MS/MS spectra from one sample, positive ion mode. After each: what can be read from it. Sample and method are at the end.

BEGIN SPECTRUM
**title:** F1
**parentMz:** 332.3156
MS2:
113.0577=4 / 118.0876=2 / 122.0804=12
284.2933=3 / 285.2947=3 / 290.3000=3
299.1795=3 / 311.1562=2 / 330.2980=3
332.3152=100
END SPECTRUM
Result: Best ion formula, uncertain: C19H42NO3+. Eluted at 6.7 min.

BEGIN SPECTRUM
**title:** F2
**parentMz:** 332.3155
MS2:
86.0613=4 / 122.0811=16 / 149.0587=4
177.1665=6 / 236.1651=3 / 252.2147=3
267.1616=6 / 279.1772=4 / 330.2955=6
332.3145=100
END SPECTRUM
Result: Best ion formula, uncertain: C19H42NO3+. Eluted at 6.7 min.

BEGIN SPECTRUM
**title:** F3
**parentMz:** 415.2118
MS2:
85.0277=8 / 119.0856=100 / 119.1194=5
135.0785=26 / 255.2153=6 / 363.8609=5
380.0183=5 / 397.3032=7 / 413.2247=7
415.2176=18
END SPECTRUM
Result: Composition C24H31O6+; not identified further. This scan alone may not settle the call. Eluted at 6.7 min.
Peak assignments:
  119.0856 C9H11+
  85.0277 C4H5O2+

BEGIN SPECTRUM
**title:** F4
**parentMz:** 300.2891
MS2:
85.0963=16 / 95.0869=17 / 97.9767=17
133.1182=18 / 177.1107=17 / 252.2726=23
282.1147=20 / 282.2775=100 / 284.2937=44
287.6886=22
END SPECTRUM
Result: Composition C18H38NO2+; not identified further. Eluted at 6.7 min.

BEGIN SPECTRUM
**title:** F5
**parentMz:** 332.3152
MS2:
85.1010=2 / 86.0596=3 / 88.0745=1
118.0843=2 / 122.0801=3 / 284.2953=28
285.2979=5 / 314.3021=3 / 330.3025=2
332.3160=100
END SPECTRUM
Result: Best ion formula, uncertain: C19H42NO3+. This scan alone may not settle the call. Eluted at 6.8 min.

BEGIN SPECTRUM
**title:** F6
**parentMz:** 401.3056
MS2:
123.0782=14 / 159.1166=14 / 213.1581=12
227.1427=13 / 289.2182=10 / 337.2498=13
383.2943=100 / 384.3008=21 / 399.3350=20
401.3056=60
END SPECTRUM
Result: Best ion formula, uncertain: C26H41O3+. Eluted at 6.8 min.
Peak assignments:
  401.3056 C26H41O3+ precursor
  384.3008 C26H40O2+•
  383.2943 C26H39O2+ loss of H2O
  227.1427 C16H19O+ loss of C10H22O2
  159.1166 C12H15+

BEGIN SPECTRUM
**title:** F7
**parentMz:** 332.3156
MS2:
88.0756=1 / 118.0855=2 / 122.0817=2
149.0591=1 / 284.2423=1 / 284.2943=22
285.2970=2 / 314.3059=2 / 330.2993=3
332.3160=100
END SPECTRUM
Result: C19H42NO3+; most likely C19H41NO3 as [M+H]+. No structure assigned. Eluted at 6.8 min.
Structure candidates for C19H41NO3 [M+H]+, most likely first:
  CCCCCCCCCCCCCCC[N+]([O-])(CCO)CCO (in silico), p=0.20
  none of these, p=0.80
Peak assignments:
  332.3160 C19H42NO3+ precursor
  284.2943 C18H38NO+ loss of CH4O2
  122.0817 C4H12NO3+
  118.0855 C5H12NO2+
  88.0756 C4H10NO+

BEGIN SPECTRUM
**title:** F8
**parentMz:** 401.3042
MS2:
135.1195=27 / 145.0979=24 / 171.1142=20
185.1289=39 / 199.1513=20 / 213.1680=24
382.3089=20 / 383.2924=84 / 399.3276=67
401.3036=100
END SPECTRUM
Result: Composition C26H41O3+; not identified further. Much of the strong signal is not assigned to this ion. Eluted at 6.8 min.

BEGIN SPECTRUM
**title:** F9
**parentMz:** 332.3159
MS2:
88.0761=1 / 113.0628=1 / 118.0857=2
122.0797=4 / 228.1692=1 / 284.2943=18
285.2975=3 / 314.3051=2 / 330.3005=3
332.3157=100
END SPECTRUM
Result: C19H42NO3+; most likely C19H41NO3 as [M+H]+. No structure assigned. Eluted at 6.8 min.
Structure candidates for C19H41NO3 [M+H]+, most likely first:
  CCCCCCCCCCCCCCC[N+]([O-])(CCO)CCO (in silico), p=0.20
  none of these, p=0.80
Peak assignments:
  332.3157 C19H42NO3+ precursor
  314.3051 C19H40NO2+ loss of H2O
  284.2943 C18H38NO+ loss of CH4O2
  118.0857 C5H12NO2+
  88.0761 C4H10NO+

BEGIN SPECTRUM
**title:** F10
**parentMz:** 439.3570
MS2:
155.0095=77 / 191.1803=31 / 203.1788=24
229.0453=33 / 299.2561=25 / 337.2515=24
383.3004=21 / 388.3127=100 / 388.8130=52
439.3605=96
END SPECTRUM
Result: No annotation. Eluted at 6.9 min.

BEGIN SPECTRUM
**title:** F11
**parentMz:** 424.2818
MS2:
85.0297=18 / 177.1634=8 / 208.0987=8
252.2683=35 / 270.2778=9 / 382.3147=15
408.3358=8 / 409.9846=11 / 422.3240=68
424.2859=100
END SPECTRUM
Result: No confident match or formula. Eluted at 6.9 min.

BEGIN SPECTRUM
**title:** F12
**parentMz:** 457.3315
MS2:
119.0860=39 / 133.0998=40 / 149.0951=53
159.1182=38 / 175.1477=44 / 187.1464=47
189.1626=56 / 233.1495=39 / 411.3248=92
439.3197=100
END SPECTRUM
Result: Neutral losses: H2O to 439.3197, CH2O2 to 411.3248. Eluted at 6.9 min.

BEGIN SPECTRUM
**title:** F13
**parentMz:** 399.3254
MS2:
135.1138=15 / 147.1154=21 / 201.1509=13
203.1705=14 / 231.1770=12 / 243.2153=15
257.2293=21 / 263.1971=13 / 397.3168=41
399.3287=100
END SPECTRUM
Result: Unassigned. Eluted at 6.9 min.

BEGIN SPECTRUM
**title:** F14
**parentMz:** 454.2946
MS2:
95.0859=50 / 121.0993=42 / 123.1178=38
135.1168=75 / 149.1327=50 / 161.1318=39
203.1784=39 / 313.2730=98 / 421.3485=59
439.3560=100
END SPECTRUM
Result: Small ions: 161.1318 C12H17+, 135.1168 C10H15+, 95.0859 C7H11+. Eluted at 6.9 min.

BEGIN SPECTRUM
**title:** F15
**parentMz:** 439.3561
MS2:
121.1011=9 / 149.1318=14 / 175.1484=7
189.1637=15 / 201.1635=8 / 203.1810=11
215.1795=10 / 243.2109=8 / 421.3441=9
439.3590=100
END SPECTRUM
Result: Neutral losses: H2O to 421.3441. Small ions: 149.1318 C11H17+, 121.1011 C9H13+. Eluted at 6.9 min.

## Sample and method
Organism or sample type: Mus musculus
Acquired on: Bruker impact HD (Q-TOF)
Preparation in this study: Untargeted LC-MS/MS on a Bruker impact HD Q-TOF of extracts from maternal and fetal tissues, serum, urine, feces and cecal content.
This injection: material: feces; time: embryonic day 17.5
Dataset: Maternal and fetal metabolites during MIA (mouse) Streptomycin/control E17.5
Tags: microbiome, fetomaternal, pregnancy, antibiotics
